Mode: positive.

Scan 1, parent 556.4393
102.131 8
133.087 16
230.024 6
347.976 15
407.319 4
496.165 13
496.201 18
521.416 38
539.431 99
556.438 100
Best ion formula, uncertain: C28H62NO9+. A better scan would help confirm this. tR 82 s.

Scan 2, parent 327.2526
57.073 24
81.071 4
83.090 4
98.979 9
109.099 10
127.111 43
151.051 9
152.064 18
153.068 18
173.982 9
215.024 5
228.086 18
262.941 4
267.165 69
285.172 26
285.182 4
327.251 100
Best ion formula, uncertain: C19H35O4+. May be an in-source fragment. tR 84 s.

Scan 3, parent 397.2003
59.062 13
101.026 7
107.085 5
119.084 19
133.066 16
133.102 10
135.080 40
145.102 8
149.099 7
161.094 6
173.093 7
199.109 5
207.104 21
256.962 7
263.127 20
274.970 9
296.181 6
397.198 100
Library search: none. Formula: undetermined. By mass alone: 133.102 C10H13+, 107.085 C8H11+. tR 90 s.

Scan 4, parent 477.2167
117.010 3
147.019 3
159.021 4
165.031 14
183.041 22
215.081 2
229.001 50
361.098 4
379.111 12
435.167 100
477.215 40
Best ion formula, uncertain: C22H39O7P2+. Class: Benzene and substituted derivatives. tR 95 s.
Annotated peaks: 165.031 = C5H10O4P+; 229.001 = C5H11O6P2+; 361.098 = C15H23O6P2+; 435.167 = C19H33O7P2+; 477.215 = precursor

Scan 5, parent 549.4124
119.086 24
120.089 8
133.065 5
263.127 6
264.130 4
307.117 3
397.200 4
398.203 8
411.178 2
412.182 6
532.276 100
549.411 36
Best ion formula, uncertain: C31H58NaO6+. Much of the strong signal is not assigned to this ion. tR 141 s.

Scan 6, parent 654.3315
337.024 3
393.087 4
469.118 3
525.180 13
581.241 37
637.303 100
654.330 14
[M+NH4]+ of C33H50O8P2; best candidate, uncertain: CC(C)(C)c1ccc(OP2(=O)OCC3(CO2)COP(=O)(Oc2ccc(C(C)(C)C)cc2C(C)(C)C)OC3)c(C(C)(C)C)c1. tR 164 s.
Structure candidates for C33H50O8P2 [M+NH4]+, most likely first: CC(C)(C)c1ccc(OP2(=O)OCC3(CO2)COP(=O)(Oc2ccc(C(C)(C)C)cc2C(C)(C)C)OC3)c(C(C)(C)C)c1 63%; none of these 37%
Annotated peaks: 393.087 = C15H23O8P2+; 525.180 = C25H35O8P2+; 581.241 = C29H43O8P2+; 637.303 = C33H51O8P2+; 654.330 = precursor

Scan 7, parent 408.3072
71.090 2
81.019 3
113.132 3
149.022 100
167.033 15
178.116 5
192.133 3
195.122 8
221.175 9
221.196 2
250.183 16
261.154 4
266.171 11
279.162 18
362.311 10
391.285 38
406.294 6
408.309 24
Ion C24H42NO4+, likely [M+NH4]+ of C24H38O4; structure open. Class: Benzene and substituted derivatives. tR 187 s.
Structure candidates for C24H38O4 [M+NH4]+, most likely first: Bis(2-ethylhexyl) terephthalate, CCCCC(CC)COC(=O)c1ccc(C(=O)OCC(CC)CCCC)cc1 30%; bis(2-ethylhexyl) benzene-1,3-dicarboxylate, CCCCC(CC)COC(=O)c1cccc(C(=O)OCC(CC)CCCC)c1 9%; dioctyl benzene-1,4-dicarboxylate, CCCCCCCCOC(=O)c1ccc(C(=O)OCCCCCCCC)cc1 6%; bis(6-methylheptyl) benzene-1,3-dicarboxylate, CC(C)CCCCCOC(=O)c1cccc(C(=O)OCCCCCC(C)C)c1 4%; dioctyl benzene-1,3-dicarboxylate, CCCCCCCCOC(=O)c1cccc(C(=O)OCCCCCCCC)c1 4%; none of these 47%
Annotated peaks: 149.022 = C8H5O3+; 167.033 = C8H7O4+; 221.175 = C11H25O4+; 391.285 = C24H39O4+; 408.309 = precursor

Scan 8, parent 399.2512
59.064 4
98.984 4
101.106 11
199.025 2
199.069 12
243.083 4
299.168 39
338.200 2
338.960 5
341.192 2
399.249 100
Ion C18H40O7P+, likely [M+H]+ of C18H39O7P; structure open. tR 191 s.

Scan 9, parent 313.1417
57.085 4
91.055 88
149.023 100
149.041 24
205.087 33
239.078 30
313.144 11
[M+H]+ of C19H20O4; probably Benzyl butyl phthalate, CCCCOC(=O)c1ccccc1C(=O)OCc1ccccc1 or a near isomer. Class: Benzene and substituted derivatives. tR 207 s.
Structure candidates for C19H20O4 [M+H]+, most likely first: Benzyl butyl phthalate, CCCCOC(=O)c1ccccc1C(=O)OCc1ccccc1 44%; none of these 56%
Annotated peaks: 91.055 = C7H7+; 149.023 = C8H5O3+; 205.087 = C12H13O3+; 313.144 = precursor

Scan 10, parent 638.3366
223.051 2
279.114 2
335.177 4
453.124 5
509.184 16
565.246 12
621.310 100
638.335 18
Best ion formula, uncertain: C33H54NO7P2+. tR 279 s.
Structure candidates for C33H50O7P2 [M+NH4]+, most likely first: CC(C)(C)c1ccc(OP2OCC3(CO2)COP(=O)(Oc2ccc(C(C)(C)C)cc2C(C)(C)C)OC3)c(C(C)(C)C)c1 30%; none of these 70%
Annotated peaks: 453.124 = C21H27O7P2+; 509.184 = C25H35O7P2+; 565.246 = C29H43O7P2+; 621.310 = C33H51O7P2+; 638.335 = precursor

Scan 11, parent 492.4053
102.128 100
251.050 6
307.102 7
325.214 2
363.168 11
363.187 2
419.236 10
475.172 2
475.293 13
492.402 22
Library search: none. Ranked ion formulas (unconfirmed): C30H54NO4+ (score 0.56, explains 43%). The first would be C30H53NO4 as [M+H]+. By mass alone: 102.128 C6H16N+. tR 305 s.

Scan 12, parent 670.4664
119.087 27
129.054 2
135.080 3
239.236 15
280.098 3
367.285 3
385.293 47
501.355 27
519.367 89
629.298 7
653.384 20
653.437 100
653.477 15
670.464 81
Best ion formula, uncertain: C40H64NO7+. tR 310 s.
Annotated peaks: 239.236 = C16H31O+; 385.293 = C22H41O5+; 501.355 = C31H49O5+; 519.367 = C31H51O6+; 653.437 = C40H61O7+; 670.464 = precursor

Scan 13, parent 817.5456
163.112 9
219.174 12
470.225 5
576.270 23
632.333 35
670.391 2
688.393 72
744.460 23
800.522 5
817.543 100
Best ion formula, uncertain: C48H73N4O7+. A better scan would help confirm this. tR 311 s.
Annotated peaks: 163.112 = C11H15O+; 219.174 = C15H23O+; 576.270 = C32H38N3O7+; 632.333 = C36H46N3O7+; 688.393 = C40H54N3O7+; 744.460 = C44H62N3O7+; 800.522 = C48H70N3O7+; 817.543 = precursor

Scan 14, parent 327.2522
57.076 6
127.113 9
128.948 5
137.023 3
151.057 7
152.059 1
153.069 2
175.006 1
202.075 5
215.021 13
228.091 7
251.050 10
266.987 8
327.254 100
Best ion formula, uncertain: C19H35O4+. A better scan would help confirm this. tR 317 s.

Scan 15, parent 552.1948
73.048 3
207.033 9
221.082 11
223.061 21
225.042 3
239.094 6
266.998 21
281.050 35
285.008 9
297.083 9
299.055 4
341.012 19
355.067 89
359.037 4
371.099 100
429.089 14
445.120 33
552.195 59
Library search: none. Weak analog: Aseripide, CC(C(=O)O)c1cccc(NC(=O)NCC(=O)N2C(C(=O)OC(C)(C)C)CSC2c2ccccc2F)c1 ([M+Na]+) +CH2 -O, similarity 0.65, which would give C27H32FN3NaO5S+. Formula: undetermined. tR 328 s.

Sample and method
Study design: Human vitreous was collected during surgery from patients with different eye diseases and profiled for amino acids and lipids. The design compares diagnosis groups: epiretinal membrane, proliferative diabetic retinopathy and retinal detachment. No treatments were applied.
Method: positive mode
Run type: pooled QC
Data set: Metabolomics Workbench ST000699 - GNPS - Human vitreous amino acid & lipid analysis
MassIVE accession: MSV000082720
